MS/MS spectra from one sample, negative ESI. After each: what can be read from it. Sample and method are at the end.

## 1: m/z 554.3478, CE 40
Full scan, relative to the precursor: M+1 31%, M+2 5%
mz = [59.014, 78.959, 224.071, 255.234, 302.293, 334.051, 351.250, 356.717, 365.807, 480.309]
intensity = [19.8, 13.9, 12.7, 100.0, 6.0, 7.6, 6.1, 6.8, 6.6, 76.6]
Probably LPC 16:0, C24H50NO7P, as [M+CH3COO]-. Eluted at 15.0 min.
Annotated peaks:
255.234 = C16H31O2-
224.071 = C7H15NO5P-
78.959 = O3P-
59.014 = C2H3O2-

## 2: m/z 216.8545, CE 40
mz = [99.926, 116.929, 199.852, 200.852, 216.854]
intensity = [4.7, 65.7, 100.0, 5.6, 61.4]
Reads as inorganic or metal-containing ion. Eluted at 15.1 min.

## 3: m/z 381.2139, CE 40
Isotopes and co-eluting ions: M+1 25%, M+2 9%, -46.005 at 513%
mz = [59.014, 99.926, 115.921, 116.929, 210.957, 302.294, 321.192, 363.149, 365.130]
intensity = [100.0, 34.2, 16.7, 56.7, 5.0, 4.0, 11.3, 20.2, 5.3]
Tentative composition C17H33O9-. This scan alone may not settle the call. Eluted at 15.0 min.

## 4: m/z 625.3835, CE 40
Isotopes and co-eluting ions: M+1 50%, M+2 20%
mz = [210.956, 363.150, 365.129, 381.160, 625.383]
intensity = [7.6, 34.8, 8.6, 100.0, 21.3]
Tentative formulas, best first: C31H61O8S2- (score 0.89, explains 87%). If right, neutral C31H62O8S2, [M-H]-. Under C31H61O8S2-: main product ions: 381.160 C16H29O8S-, 365.129 C15H25O8S-, 363.150 C16H27O7S-, 210.956 C4H3O8S-. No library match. Eluted at 15.1 min.

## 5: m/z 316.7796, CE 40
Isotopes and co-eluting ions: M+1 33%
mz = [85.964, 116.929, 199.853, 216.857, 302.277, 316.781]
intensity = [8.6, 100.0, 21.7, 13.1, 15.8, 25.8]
Reads as inorganic or metal-containing ion. Eluted at 15.0 min.

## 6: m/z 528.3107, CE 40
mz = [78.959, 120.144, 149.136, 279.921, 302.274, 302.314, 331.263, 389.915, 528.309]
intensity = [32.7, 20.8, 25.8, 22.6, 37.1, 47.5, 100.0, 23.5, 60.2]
The ion is C27H47NO7P-. This scan alone may not settle the call. Eluted at 14.9 min.

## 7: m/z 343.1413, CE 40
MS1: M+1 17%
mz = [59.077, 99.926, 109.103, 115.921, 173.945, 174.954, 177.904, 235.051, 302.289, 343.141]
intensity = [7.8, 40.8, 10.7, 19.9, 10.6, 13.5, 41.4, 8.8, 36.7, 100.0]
Reads as metal adduct ion. This scan alone may not settle the call. Eluted at 15.1 min.

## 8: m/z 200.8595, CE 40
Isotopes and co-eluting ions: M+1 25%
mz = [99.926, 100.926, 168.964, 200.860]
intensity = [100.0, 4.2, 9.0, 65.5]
Reads as inorganic or metal-containing ion. Eluted at 14.9 min.

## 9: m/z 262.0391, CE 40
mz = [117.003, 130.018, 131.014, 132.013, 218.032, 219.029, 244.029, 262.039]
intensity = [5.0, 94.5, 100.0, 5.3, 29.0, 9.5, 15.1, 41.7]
Reads as metal adduct ion. Eluted at 14.9 min.

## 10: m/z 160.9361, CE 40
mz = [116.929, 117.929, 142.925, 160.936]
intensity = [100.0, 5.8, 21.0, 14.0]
Reads as inorganic or metal-containing ion. Eluted at 15.0 min.

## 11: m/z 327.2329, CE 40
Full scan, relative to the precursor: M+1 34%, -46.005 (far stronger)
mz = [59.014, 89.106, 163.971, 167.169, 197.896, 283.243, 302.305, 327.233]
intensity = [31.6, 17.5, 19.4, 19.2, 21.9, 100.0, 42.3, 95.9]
The ion is C22H31O2-. This scan alone may not settle the call. Eluted at 14.9 min.
Annotated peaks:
327.233 = C22H31O2- (precursor)
283.243 = C21H31- (loss of CO2)
59.014 = C2H3O2-

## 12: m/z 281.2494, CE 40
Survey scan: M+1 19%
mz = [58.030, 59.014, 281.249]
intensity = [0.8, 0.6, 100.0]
Tentative composition C18H33O2-. May be an in-source fragment. Eluted at 15.0 min.

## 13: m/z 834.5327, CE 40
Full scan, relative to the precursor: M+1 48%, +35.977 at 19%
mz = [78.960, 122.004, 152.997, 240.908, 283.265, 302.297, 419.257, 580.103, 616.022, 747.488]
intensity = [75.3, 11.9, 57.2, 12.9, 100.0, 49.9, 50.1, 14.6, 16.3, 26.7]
A weak lead: PS 40:6, C46H78NO10P, [M-H]-. This scan alone may not settle the call. Eluted at 15.1 min.
Annotated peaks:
419.257 = C21H40O6P-
283.265 = C18H35O2-
152.997 = C3H6O5P-
78.960 = O3P-

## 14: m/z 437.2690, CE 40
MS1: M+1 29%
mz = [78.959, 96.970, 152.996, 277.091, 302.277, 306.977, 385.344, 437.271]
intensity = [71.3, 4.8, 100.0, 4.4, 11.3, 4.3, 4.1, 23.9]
A weak lead: LPA 18:0, C21H43O7P, [M-H]-. Eluted at 15.1 min.
Annotated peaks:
437.271 = C21H42O7P- (precursor)
152.996 = C3H6O5P-
96.970 = H2O4P-
78.959 = O3P-

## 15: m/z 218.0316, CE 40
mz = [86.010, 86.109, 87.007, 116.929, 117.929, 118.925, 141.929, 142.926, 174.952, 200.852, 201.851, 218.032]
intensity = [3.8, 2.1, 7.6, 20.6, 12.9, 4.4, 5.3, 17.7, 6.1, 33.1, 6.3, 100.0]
Reads as inorganic or metal-containing ion. Eluted at 15.0 min.

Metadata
Species: Mus musculus
Acquired on: Thermo Q Exactive HF hybrid Orbitrap
Study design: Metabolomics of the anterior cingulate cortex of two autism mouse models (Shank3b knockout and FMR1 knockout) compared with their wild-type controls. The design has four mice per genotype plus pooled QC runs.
Genotype: Shank3b knockout
Material: anterior cingulate cortex
Sample: chromatography: Reversed phase; Thermo Hypersil GOLD aQ (100 x 2.1mm,1.9um); sample source: Anterior Cingulate Cortex; treatment: KO
Dataset: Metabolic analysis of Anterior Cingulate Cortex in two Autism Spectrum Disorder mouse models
